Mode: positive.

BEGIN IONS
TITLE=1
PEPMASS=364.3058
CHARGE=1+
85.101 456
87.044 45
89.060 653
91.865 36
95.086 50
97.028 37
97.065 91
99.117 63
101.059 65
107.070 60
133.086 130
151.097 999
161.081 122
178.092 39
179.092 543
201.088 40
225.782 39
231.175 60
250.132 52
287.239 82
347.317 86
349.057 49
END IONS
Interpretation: Ion C19H42NO5+, likely [M+NH4]+ of C19H38O5; structure open. RT = 661 s.
Assigned peaks: 179.092 C7H15O5+; 161.081 C7H13O4+; 151.097 C6H15O4+; 107.070 C4H11O3+; 101.059 C5H9O2+; 99.117 C7H15+; 97.065 C6H9O+; 95.086 C7H11+; 87.044 C4H7O2+; 85.101 C6H13+
Candidates for C19H38O5 [M+NH4]+, with the chance of each: 2-[2-(2-dodecoxyethoxy)ethoxy]ethyl formate, CCCCCCCCCCCCOCCOCCOCCOC=O (0.30); something else (0.70)

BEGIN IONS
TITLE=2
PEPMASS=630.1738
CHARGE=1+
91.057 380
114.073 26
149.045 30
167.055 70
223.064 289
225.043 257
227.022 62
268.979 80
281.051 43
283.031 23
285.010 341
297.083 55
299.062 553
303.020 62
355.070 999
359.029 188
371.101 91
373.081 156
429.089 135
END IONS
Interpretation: Likely siloxane background ion. RT = 662 s

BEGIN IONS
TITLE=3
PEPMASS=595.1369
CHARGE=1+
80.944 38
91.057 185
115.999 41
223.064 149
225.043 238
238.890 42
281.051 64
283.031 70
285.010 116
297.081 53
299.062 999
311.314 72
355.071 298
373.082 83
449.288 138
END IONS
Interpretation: Likely siloxane background ion. RT = 663 s

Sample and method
Acquired on: Q Exactive
Method: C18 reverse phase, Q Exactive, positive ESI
Run type: blank
Title: Lab ETNP 2017 and 2018
